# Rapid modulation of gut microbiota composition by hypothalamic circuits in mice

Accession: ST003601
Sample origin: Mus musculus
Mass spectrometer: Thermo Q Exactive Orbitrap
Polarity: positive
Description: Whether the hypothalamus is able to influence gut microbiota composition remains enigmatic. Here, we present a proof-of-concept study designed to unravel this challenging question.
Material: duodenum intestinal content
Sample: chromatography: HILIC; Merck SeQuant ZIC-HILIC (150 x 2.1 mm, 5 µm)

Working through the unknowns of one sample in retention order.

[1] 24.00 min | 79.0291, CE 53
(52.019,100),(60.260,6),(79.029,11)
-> Ion C4H3N2+, likely [M+H]+ of C4H2N2; structure open. This scan alone may not settle the call.
Peaks:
m/z 52.019 C3H2N+ loss of HCN
m/z 79.029 C4H3N2+ precursor

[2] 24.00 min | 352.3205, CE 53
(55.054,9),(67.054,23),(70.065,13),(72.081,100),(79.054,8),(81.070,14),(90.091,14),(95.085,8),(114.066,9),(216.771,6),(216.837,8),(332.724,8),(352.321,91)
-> [M+H]+ of C22H41NO2; a weak lead is 2-(dimethylamino)ethyl (9Z,12Z)-octadeca-9,12-dienoate, CCCCCC=CCC=CCCCCCCCC(=O)OCCN(C)C or something close to it. Likely class: Fatty Acyls.
Peaks:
m/z 55.054 C4H7+
m/z 67.054 C5H7+
m/z 70.065 C4H8N+
m/z 72.081 C4H10N+
m/z 79.054 C6H7+
m/z 81.070 C6H9+
m/z 90.091 C4H12NO+
m/z 95.085 C7H11+
m/z 352.321 C22H42NO2+ precursor
Ranked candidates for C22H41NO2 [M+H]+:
2-(dimethylamino)ethyl (9Z,12Z)-octadeca-9,12-dienoate, CCCCCC=CCC=CCCCCCCCC(=O)OCCN(C)C, p=55%
N-(1-hydroxybutan-2-yl)octadeca-9,12-dienamide, CCCCCC=CCC=CCCCCCCCC(=O)NC(CC)CO, p=5%
something else, p=40%

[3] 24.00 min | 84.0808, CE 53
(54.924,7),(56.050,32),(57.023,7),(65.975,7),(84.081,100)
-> Ion C5H10N+, likely [M+H]+ of C5H9N; structure open. The spectrum may be mixed.
Peaks:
m/z 56.050 C3H6N+ loss of C2H4
m/z 84.081 C5H10N+ precursor
Ranked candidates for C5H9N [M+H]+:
Pentanenitrile, CCCCC#N, p=17%
2-Methylbutyronitrile, CCC(C)C#N, p=7%
something else, p=76%

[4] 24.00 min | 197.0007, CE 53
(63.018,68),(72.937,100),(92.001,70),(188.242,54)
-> Reads as inorganic or metal-containing ion. This scan alone may not settle the call.

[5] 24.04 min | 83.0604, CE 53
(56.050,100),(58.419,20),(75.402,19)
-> Ion C4H7N2+, likely [M+H]+ of C4H6N2; structure open. This scan alone may not settle the call.
Peaks:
m/z 56.050 C3H6N+ loss of HCN
Ranked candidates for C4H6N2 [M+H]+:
Fomepizole, Cc1cn[nH]c1, p=19%
1-Methylimidazole, Cn1ccnc1, p=4%
something else, p=77%

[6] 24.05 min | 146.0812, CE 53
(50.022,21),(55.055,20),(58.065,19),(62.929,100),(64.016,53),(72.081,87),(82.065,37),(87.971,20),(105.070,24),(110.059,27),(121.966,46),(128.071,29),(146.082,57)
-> Ion C6H12NO3+, likely [M+H]+ of C6H11NO3; structure open. Likely class: Carboxylic acids and derivatives.
Peaks:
m/z 55.055 C4H7+ loss of C2H5NO3
m/z 58.065 C3H8N+ loss of C3H4O3
m/z 72.081 C4H10N+ loss of C2H2O3
m/z 82.065 C5H8N+ loss of CH2O2 + H2O
m/z 110.059 C6H8NO+ loss of 2 H2O
m/z 128.071 C6H10NO2+ loss of H2O
m/z 146.082 C6H12NO3+ precursor
Ranked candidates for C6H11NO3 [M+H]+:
O=C(O)C1CCC(O)CN1, p=7%
3-amino-4-methyl-2-oxopentanoic acid, CC(C)C(N)C(=O)C(=O)O, p=5%
2-formamido-3-methylbutanoic acid, CC(C)C(NC=O)C(=O)O, p=5%
something else, p=83%

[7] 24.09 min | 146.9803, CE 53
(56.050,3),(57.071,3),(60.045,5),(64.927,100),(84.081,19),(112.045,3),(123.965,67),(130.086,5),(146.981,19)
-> Reads as inorganic or metal-containing ion.

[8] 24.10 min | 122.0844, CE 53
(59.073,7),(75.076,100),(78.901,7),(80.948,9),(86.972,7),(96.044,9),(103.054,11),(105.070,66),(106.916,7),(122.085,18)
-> Unassigned. The spectrum may be mixed.

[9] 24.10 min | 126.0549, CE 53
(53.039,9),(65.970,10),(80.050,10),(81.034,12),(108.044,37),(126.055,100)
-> Ion C6H8NO2+, likely [M+H]+ of C6H7NO2; structure open.
Peaks:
m/z 53.039 C4H5+ loss of C2H3NO2
m/z 80.050 C5H6N+ loss of CH2O2
m/z 81.034 C5H5O+ loss of CH3NO
m/z 108.044 C6H6NO+ loss of H2O
m/z 126.055 C6H8NO2+ precursor

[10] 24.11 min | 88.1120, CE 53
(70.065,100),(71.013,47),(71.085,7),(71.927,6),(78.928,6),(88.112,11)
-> Composition C5H14N+; not identified further. The spectrum may be mixed.

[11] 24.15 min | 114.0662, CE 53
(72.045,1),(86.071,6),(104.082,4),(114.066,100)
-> [M+H]+ of C4H7N3O, probably Creatinine, CN1CC(=O)NC1=N.
Peaks:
m/z 72.045 C3H6NO+ loss of CH2N2
m/z 86.071 C3H8N3+ loss of CO
m/z 114.066 C4H8N3O+ precursor
Ranked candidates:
Creatinine, CN1CC(=O)NC1=N as [M+H]+, p=71%
Creatine, CN(CC(=O)O)C(=N)N as [M+H-H2O]+, p=5%
something else, p=24%

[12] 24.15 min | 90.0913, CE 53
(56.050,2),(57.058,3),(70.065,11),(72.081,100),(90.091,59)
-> [M+H]+ of C4H11NO, probably Dimethylethanolamine, CN(C)CCO. Likely class: Organonitrogen compounds.
Peaks:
m/z 72.081 C4H10N+ loss of H2O
m/z 90.091 C4H12NO+ precursor
Ranked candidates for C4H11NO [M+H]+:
Dimethylethanolamine, CN(C)CCO, p=77%
something else, p=23%

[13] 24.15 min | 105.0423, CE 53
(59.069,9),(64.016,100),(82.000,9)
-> Best ion formula, uncertain: C4H6N2Na+.
Peaks:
m/z 64.016 C2H3NNa+ loss of C2H3N

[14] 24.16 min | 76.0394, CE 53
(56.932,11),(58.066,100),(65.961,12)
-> Best ion formula, uncertain: C2H6NO2+. Some main peaks are unassigned, so the spectrum may be mixed.

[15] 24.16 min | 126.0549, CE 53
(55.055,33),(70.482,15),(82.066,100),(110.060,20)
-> Ion C6H8NO2+, likely [M+H]+ of C6H7NO2; structure open.
Peaks:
m/z 55.055 C4H7+ loss of C2HNO2
m/z 82.066 C5H8N+ loss of CO2
